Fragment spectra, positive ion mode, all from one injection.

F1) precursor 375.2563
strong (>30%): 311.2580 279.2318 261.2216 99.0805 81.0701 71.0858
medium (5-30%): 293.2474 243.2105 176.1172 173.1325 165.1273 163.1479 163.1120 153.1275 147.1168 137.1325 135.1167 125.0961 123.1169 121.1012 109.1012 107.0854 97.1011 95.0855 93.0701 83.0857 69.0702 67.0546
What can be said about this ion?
Formula candidates: C20H39O4S+ 0.59. The first would be C20H38O4S as [M+H]+. Assuming C20H39O4S+: fragments: 311.2580 C19H35O3+, 293.2474 C19H33O2+, 279.2318 C18H31O2+, 261.2216 C18H29O+, 243.2105 C18H27+, 173.1325 C13H17+, 165.1273 C11H17O+, 163.1479 C12H19+, 163.1120 C11H15O+, 153.1275 C10H17O+, 147.1168 C11H15+, 137.1325 C10H17+, 125.0961 C8H13O+, 123.1169 C9H15+, 109.1012 C8H13+, 107.0854 C8H11+, 99.0805 C6H11O+, 97.1011 C7H13+, 95.0855 C7H11+, 93.0701 C7H9+, 83.0857 C6H11+, 81.0701 C6H9+, 71.0858 C5H11+, 69.0702 C5H9+, 67.0546 C5H7+. RT = 5.9 min

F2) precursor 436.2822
strong (>30%): 436.2827 [C21H43NO6P+ (precursor)] 282.2791 [C18H36NO+] 264.2686 [C18H34N+]
medium (5-30%): 418.2716 [C21H41NO5P+ (loss of H2O)] 362.2456 [C18H37NO4P+ (loss of C3H6O2)] 155.0103 [C3H8O5P+] 98.9842 [H4O4P+] 95.0855 [C7H11+] 84.0809 [C5H10N+] 81.0701 [C6H9+] 69.0702 [C5H9+] 67.0546 [C5H7+]
weak (<5%): 173.0208 142.0265 123.1165 109.1014 [C8H13+] 97.1012 93.0699 83.0857 [C6H11+] 82.0652 70.0654 [C4H8N+] 58.0656 56.0499 55.0548
Which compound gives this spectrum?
Likely the lipid LPE O-16:2 (C21H42NO6P, [M+H]+). Confidence 0.76. RT = 6.0 min

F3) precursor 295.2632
strong (>30%): 277.2162 263.2372 [C18H31O+ (loss of CH4O)] 245.2262 [C18H29+ (loss of CH6O2)] 165.1277 [C11H17O+] 151.1116 [C10H15O+] 149.1327 [C11H17+] 147.1170 [C11H15+] 135.1169 133.1009 [C10H13+] 121.1010 109.1012 [C8H13+] 107.0855 [C8H11+] 97.1012 [C7H13+] 95.0855 [C7H11+] 93.0699 [C7H9+] 83.0857 [C6H11+] 81.0700 [C6H9+] 79.0544 [C6H7+] 71.0858 [C5H11+] 69.0702 [C5H9+] 67.0546 [C5H7+] 57.0704 [C4H9+] 55.0548 [C4H7+]
medium (5-30%): 161.1325 [C12H17+] 137.0960 [C9H13O+] 123.1166 [C9H15+] 119.0855 [C9H11+] 85.1013 [C6H13+]
Best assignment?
Tentatively the lipid FA 18:1;O methyl ester (C19H36O3, [M+H-H2O]+). Confidence 0.65. RT = 6.1 min

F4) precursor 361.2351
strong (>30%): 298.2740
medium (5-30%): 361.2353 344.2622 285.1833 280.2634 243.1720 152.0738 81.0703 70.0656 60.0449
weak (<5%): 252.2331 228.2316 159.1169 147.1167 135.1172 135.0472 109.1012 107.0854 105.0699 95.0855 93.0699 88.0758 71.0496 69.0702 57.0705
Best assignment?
Best ion formula, uncertain: C20H34NaO4+. A better scan would help confirm this. Much of the strong signal is not assigned to this ion. RT = 5.9 min

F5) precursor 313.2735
strong (>30%): 313.2737 [C19H37O3+ (precursor)] 95.0855 [C7H11+] 71.0858 [C5H11+] 57.0704 [C4H9+]
medium (5-30%): 257.2476 [C16H33O2+ (loss of C3H4O)] 123.1168 [C9H15+] 109.1012 [C8H13+] 97.1014 [C7H13+] 85.1013 [C6H13+] 83.0857 [C6H11+] 81.0701 [C6H9+] 69.0702 [C5H9+] 67.0546 [C5H7+] 57.0340 [C3H5O+] 55.0547 [C4H7+]
weak (<5%): 277.2152 185.0962 137.1322 [C10H17+] 135.1170 125.0956 [C8H13O+] 121.1012 111.1166 [C8H15+] 107.0855 [C8H11+] 103.0753 [C5H11O2+] 97.0650 [C6H9O+] 93.0698 [C7H9+] 89.0597 84.0808
Best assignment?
Likely the lipid MG 16:0 (C19H38O4, [M+H-H2O]+). Confidence 0.83. RT = 5.9 min

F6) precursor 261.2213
strong (>30%): 261.2213 [C18H29O+ (precursor)] 243.2107 [C18H27+ (loss of H2O)] 93.0699 [C7H9+]
medium (5-30%): 217.1956 [C16H25+ (loss of C2H4O)] 187.1481 [C14H19+ (loss of C4H10O)] 175.1484 [C13H19+ (loss of C5H10O)] 173.1324 [C13H17+ (loss of C5H12O)] 163.1482 [C12H19+ (loss of C6H10O)] 161.1327 [C12H17+] 159.1169 [C12H15+] 149.1326 [C11H17+] 147.1167 [C11H15+] 145.1012 [C11H13+] 135.1167 133.1011 [C10H13+] 131.0854 [C10H11+] 121.1012 119.0855 [C9H11+] 117.0700 [C9H9+] 109.1011 [C8H13+] 107.0855 [C8H11+] 105.0699 [C8H9+] 95.0855 [C7H11+] 91.0542 [C7H7+] 81.0700 [C6H9+] 79.0544 [C6H7+] 69.0702 [C5H9+] 67.0546 [C5H7+]
What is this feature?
Tentatively the lipid FA 18:3 (C18H30O2, [M+H-H2O]+). Confidence 0.54. RT = 6.0 min

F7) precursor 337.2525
strong (>30%): 337.2508 [C24H33O+ (precursor)]
medium (5-30%): 319.2422 [C24H31+ (loss of H2O)] 273.2184 267.2102 [C20H27+ (loss of C4H6O)] 225.1646 [C17H21+] 223.1494 213.1639 [C16H21+] 211.1482 [C16H19+] 173.1326 [C13H17+] 159.1172 [C12H15+] 157.1013 [C12H13+] 149.1321 [C11H17+] 145.1009 [C11H13+] 135.1163 133.1013 [C10H13+] 123.1165 [C9H15+] 121.1012 119.0854 [C9H11+] 109.1011 [C8H13+] 107.0856 [C8H11+] 95.0857 [C7H11+] 93.0699 [C7H9+] 83.0856 [C6H11+] 81.0699 [C6H9+] 67.0546 [C5H7+] 55.0547 [C4H7+]
weak (<5%): 241.1589 [C17H21O+ (loss of C7H12)] 187.1478 [C14H19+]
What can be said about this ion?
Best ion formula, uncertain: C24H33O+. Confidence 0.52. RT = 5.9 min

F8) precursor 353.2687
strong (>30%): 261.2212 [C18H29O+ (loss of C3H8O3)] 243.2108 [C18H27+] 173.1322 [C13H17+] 149.1325 [C11H17+] 135.1166 121.1012 109.1012 [C8H13+] 107.0855 [C8H11+] 95.0855 [C7H11+] 93.0699 [C7H9+] 81.0700 [C6H9+] 67.0546 [C5H7+]
medium (5-30%): 187.1482 [C14H19+] 163.1483 [C12H19+] 161.1327 [C12H17+] 159.1167 [C12H15+] 147.1167 [C11H15+] 145.1011 [C11H13+] 137.1326 [C10H17+] 133.1011 [C10H13+] 131.0854 [C10H11+] 123.1168 [C9H15+] 119.0855 [C9H11+] 105.0697 [C8H9+] 91.0541 [C7H7+] 83.0857 [C6H11+] 79.0545 [C6H7+] 69.0703 [C5H9+]
Identity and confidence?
Tentatively the lipid MG 18:3 (C21H36O4, [M+H]+). Confidence 0.57. RT = 5.9 min

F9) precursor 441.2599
strong (>30%): 300.2614 155.0103 [C3H8O5P+] 98.9842 [H4O4P+]
medium (5-30%): 299.2583 [C18H35O3+] 229.0473 [C6H14O7P+] 173.0209 [C3H10O6P+] 97.1012 [C7H13+] 95.0855 [C7H11+] 83.0857 [C6H11+] 71.0858 [C5H11+] 69.0702 [C5H9+] 62.0604 57.0704 [C4H9+] 57.0339 [C3H5O+]
weak (<5%): 269.2693 111.1168 109.1011 85.1013 81.0700 [C6H9+] 67.0546 55.0547
Which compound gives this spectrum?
Tentatively the lipid LPG O-14:1 (C20H41O8P, [M+H]+). Confidence 0.62. RT = 5.9 min

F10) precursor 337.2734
strong (>30%): 337.2740 [C21H37O3+ (precursor)] 95.0855 [C7H11+] 83.0855 [C6H11+] 81.0700 [C6H9+] 67.0546 [C5H7+]
medium (5-30%): 274.2265 273.2189 263.2370 [C18H31O+ (loss of C3H6O2)] 245.2260 [C18H29+ (loss of C3H8O3)] 175.1485 [C13H19+] 161.1325 [C12H17+] 147.1167 [C11H15+] 135.1165 133.1010 [C10H13+] 123.1167 [C9H15+] 121.1010 119.0855 [C9H11+] 109.1012 [C8H13+] 107.0854 [C8H11+] 105.0697 [C8H9+] 97.1011 [C7H13+] 93.0700 [C7H9+] 91.0541 [C7H7+] 79.0545 [C6H7+] 69.0703 [C5H9+] 57.0703 [C4H9+] 57.0340 [C3H5O+] 55.0547 [C4H7+]
Best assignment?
Tentatively the lipid MG 18:2 (C21H38O4, [M+H-H2O]+). Confidence 0.69. RT = 6.0 min

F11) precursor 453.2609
strong (>30%): 299.2579 [C18H35O3+] 155.0104 [C3H8O5P+]
medium (5-30%): 435.3258 435.2520 173.1325 [C13H17+] 159.1170 [C12H15+] 149.1323 [C11H17+] 135.1167 123.1168 [C9H15+] 121.1010 111.1170 [C8H15+] 109.1011 [C8H13+] 107.0857 [C8H11+] 105.0698 [C8H9+] 98.9841 [H4O4P+] 97.1013 [C7H13+] 95.0856 [C7H11+] 85.1012 [C6H13+] 83.0854 [C6H11+] 81.0701 [C6H9+] 71.0859 [C5H11+] 69.0703 [C5H9+] 67.0546 [C5H7+] 57.0703 [C4H9+]
weak (<5%): 175.1481 [C13H19+] 161.1328 [C12H17+] 137.1320 [C10H17+] 119.0855 [C9H11+]
Identity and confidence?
Best ion formula, uncertain: C21H42O8P+. Confidence 0.70. RT = 6.0 min

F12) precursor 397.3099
strong (>30%): 397.3097 [C27H41O2+ (precursor)] 333.2397
medium (5-30%): 255.2106 [C19H27+] 241.1951 [C18H25+] 227.1793 [C17H23+] 213.1642 [C16H21+] 199.1477 [C15H19+] 173.1323 [C13H17+] 171.1170 [C13H15+] 161.1326 [C12H17+] 159.1171 [C12H15+] 149.1325 [C11H17+] 147.1169 [C11H15+] 145.1010 [C11H13+] 135.1163 133.1011 [C10H13+] 131.0854 [C10H11+] 123.1168 [C9H15+] 121.1013 119.0854 [C9H11+] 109.1011 [C8H13+] 107.0855 [C8H11+] 105.0700 [C8H9+] 97.1012 [C7H13+] 95.0855 [C7H11+] 93.0699 [C7H9+] 81.0700 [C6H9+] 69.0702 [C5H9+]
Annotation?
Composition C27H41O2+; not identified further. Confidence 1.00. RT = 5.9 min.
Possible structures for C27H44O4 [M+H-2H2O]+ (probability): 3beta,7alpha-Dihydroxy-5-cholestenoate, CC(CCCC(C)C1CCC2C3C(O)C=C4CC(O)CCC4(C)C3CCC12C)C(=O)O: 0.12 | none of these: 0.88

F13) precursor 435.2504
strong (>30%): 435.2505 [C21H40O7P+ (precursor)] 299.2581 [C18H35O3+] 155.0103 [C3H8O5P+] 136.9997 [C3H6O4P+] 98.9842 [H4O4P+] 95.0855 [C7H11+]
medium (5-30%): 282.2786 264.2683 211.0363 [C6H12O6P+] 193.0259 [C6H10O5P+] 123.1166 [C9H15+] 111.1169 [C8H15+] 109.1011 [C8H13+] 97.1014 [C7H13+] 85.1012 [C6H13+] 83.0855 [C6H11+] 81.0700 [C6H9+] 71.0858 [C5H11+] 69.0702 [C5H9+] 67.0546 [C5H7+] 57.0704 [C4H9+] 57.0340 [C3H5O+] 55.0547 [C4H7+]
weak (<5%): 172.9524 137.1321 [C10H17+] 133.1009 [C10H13+] 119.0855 107.0855 [C8H11+]
Annotation?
Tentatively the lipid LPG 15:0 (C21H43O9P, [M+H-2H2O]+). Confidence 0.63. RT = 5.9 min

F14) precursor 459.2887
strong (>30%): 263.2366 [C18H31O+] 162.0220 [C5H8NO3S+] 144.0114 [C5H6NO2S+] 116.0164 [C4H6NOS+] 109.1013 [C8H13+] 95.0856 [C7H11+] 81.0700 [C6H9+]
medium (5-30%): 356.2607 [C20H38NO2S+] 338.2512 [C20H36NOS+] 245.2268 [C18H29+] 175.1481 [C13H19+] 161.1322 [C12H17+] 147.1167 [C11H15+] 135.1169 133.1009 [C10H13+] 123.1169 [C9H15+] 121.1011 119.0856 [C9H11+] 107.0855 [C8H11+] 97.1013 [C7H13+] 93.0699 [C7H9+] 83.0857 [C6H11+] 71.0858 [C5H11+] 70.0653 [C4H8N+] 69.0702 [C5H9+] 67.0546 [C5H7+] 57.0703 [C4H9+] 55.0547 [C4H7+]
Which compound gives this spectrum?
Best ion formula, uncertain: C23H43N2O5S+. Confidence 0.54. RT = 6.0 min.
Possible structures for C23H42N2O5S [M+H]+ (probability): CCCCCCCCCCCCC=CC(CCC(=O)O)SCC(N)C(=O)NCC(=O)O: 0.06 | CCCCCCCCCCCCCC=CC(CC(=O)O)SCC(N)C(=O)NCC(=O)O (in silico): 0.03 | none of these: 0.91

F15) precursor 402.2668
strong (>30%): 384.3343 115.0366 97.1012 [C7H13+] 95.0855 [C7H11+] 83.0857 [C6H11+] 81.0700 [C6H9+] 69.0702 [C5H9+]
medium (5-30%): 339.2351 [C20H35O2S+ (loss of CH5NO2)] 263.2365 [C18H31O+] 256.2147 245.2266 [C18H29+] 161.1325 [C12H17+] 159.1167 [C12H15+] 147.1168 [C11H15+] 135.1166 133.1011 [C10H13+] 123.1170 [C9H15+] 121.1012 119.0855 [C9H11+] 116.0399 111.1169 [C8H15+] 109.1012 [C8H13+] 107.0854 [C8H11+] 105.0698 [C8H9+] 93.0700 [C7H9+] 67.0546 [C5H7+] 57.0704 [C4H9+] 55.0548 [C4H7+]
Identity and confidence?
Best ion formula, uncertain: C21H40NO4S+. Confidence 0.80. RT = 6.1 min

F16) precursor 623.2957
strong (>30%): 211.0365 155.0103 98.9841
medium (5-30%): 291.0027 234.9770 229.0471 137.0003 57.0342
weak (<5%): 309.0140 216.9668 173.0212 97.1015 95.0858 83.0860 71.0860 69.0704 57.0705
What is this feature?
Formula candidates: C30H49NaO10P+ 0.13. RT = 6.0 min

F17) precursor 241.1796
strong (>30%): 159.1169 [C12H15+ (loss of C2H10O3)] 95.0855 [C7H11+] 81.0700 [C6H9+] 71.0494 [C4H7O+]
medium (5-30%): 209.1173 199.1477 187.1482 [C14H19+ (loss of 3 H2O)] 185.1321 177.1273 [C12H17O+ (loss of C2H8O2)] 173.1322 [C13H17+ (loss of CH8O3)] 171.1166 [C13H15+ (loss of CH10O3)] 157.1011 [C12H13+ (loss of C2H12O3)] 149.1326 [C11H17+ (loss of C3H8O3)] 145.1010 [C11H13+ (loss of C3H12O3)] 135.1168 133.1011 131.0856 [C10H11+] 121.1011 117.0699 [C9H9+] 109.1012 [C8H13+] 107.0855 [C8H11+] 97.0648 [C6H9O+] 93.0700 [C7H9+] 83.0857 [C6H11+] 79.0545 [C6H7+] 69.0702 [C5H9+] 67.0546 [C5H7+] 55.0547 [C4H7+]
Best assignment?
Ion C14H25O3+, likely [M+H]+ of C14H24O3; structure open. Confidence 0.83. RT = 5.8 min.
Possible structures for C14H24O3 [M+H]+ (probability): methyl 12-methoxydodeca-9,11-dienoate, COC=CC=CCCCCCCCC(=O)OC: 0.21 | none of these: 0.79

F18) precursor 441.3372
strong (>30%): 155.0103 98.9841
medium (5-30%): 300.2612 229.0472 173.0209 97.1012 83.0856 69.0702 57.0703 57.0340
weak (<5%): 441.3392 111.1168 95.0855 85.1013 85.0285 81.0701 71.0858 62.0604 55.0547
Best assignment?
Best ion formula, uncertain: C29H45O3+. A better scan would help confirm this. Much of the strong signal is not assigned to this ion. RT = 5.9 min

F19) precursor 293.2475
strong (>30%): 293.2471 [C19H33O2+ (precursor)] 109.1012 [C8H13+] 95.0855 [C7H11+] 81.0700 [C6H9+] 67.0546 [C5H7+]
medium (5-30%): 275.2007 177.1273 [C12H17O+] 173.1323 165.1275 [C11H17O+] 163.1115 [C11H15O+] 159.1170 [C12H15+] 151.1117 [C10H15O+] 149.1329 [C11H17+] 149.0962 [C10H13O+] 145.1011 [C11H13+] 137.1323 [C10H17+] 135.1168 133.1012 [C10H13+] 131.0856 [C10H11+] 123.1168 [C9H15+] 121.1012 119.0854 [C9H11+] 107.0855 [C8H11+] 95.0491 [C6H7O+] 93.0699 [C7H9+] 83.0857 [C6H11+] 79.0543 [C6H7+] 69.0702 [C5H9+]
Best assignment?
Tentatively the lipid FA 18:3 methyl ester (C19H32O2, [M+H]+). Confidence 0.58. RT = 6.0 min

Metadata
Source given for the study: environmental samples
Mass spectrometer: Q Exactive
Method: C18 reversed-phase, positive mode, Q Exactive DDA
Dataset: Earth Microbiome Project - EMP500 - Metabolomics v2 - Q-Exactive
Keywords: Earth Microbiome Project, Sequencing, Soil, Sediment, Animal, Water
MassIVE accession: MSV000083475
